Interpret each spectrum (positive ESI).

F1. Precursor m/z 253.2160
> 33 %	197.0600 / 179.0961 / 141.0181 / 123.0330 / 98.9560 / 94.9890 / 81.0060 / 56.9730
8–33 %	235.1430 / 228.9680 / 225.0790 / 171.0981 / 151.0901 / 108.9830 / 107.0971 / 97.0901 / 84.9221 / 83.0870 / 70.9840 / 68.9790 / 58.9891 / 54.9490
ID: No formula scored well. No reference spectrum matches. It comes off at 3318 s.

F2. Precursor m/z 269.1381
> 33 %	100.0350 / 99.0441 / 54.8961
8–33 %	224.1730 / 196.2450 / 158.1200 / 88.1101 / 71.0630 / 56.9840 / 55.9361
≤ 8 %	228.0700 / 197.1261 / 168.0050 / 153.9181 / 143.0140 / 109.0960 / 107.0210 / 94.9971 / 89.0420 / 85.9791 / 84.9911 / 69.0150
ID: Best ion formula, uncertain: C14H21O5+. Much of the strong signal is not assigned to this ion. It comes off at 3318 s.

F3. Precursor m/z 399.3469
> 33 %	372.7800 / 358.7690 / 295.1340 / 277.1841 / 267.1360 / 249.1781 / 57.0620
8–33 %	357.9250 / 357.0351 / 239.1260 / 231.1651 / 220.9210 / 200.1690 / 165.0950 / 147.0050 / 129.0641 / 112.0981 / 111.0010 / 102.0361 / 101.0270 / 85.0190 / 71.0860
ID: Best ion formula, uncertain: C24H47O4+. Much of the strong signal is not assigned to this ion. It comes off at 3314 s.

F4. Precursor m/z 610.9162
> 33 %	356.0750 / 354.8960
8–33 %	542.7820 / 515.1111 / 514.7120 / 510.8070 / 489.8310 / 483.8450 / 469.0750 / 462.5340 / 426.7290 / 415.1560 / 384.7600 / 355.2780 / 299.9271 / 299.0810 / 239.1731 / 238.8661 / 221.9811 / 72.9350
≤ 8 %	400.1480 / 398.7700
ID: Reads as inorganic or metal-containing ion. Estimated probability 0.65. It comes off at 3320 s.

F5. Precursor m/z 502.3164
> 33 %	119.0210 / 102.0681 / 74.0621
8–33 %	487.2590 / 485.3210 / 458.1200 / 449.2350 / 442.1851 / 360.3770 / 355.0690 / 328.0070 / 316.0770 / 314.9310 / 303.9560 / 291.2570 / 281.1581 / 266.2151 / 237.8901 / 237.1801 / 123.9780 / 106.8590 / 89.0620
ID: Best ion formula, uncertain: C29H44NO6+. It comes off at 3318 s.

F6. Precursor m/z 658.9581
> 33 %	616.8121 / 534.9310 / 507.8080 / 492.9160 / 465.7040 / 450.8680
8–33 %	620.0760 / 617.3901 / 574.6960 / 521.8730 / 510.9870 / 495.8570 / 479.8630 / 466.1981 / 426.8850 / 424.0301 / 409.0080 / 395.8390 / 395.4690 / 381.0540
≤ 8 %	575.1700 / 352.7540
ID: Reads as inorganic or metal-containing ion. Estimated probability 0.65. It comes off at 3315 s.

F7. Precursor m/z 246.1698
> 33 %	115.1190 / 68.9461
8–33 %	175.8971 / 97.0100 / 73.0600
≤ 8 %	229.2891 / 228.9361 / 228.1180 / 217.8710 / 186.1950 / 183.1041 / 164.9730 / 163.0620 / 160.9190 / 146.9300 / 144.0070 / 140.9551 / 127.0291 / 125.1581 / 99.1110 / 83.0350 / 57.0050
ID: Best ion formula, uncertain: C12H24NO4+. A better scan would help confirm this. Much of the strong signal is not assigned to this ion. It comes off at 3314 s.

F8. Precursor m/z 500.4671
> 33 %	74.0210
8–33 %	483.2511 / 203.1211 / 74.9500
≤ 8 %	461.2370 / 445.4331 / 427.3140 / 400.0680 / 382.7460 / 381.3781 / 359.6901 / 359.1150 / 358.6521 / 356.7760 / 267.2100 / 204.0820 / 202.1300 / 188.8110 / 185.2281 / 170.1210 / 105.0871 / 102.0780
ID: Best ion formula, uncertain: C30H62NO4+. A better scan would help confirm this. Much of the strong signal is not assigned to this ion. It comes off at 3322 s.

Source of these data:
Organism or sample type: Homo sapiens
MS platform: Orbitrap Eclipse
Study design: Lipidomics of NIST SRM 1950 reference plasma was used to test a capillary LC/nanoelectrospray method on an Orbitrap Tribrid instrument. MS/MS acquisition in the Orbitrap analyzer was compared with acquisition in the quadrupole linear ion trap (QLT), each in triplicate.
Method: MS/MS in quadrupole linear ion trap
Material: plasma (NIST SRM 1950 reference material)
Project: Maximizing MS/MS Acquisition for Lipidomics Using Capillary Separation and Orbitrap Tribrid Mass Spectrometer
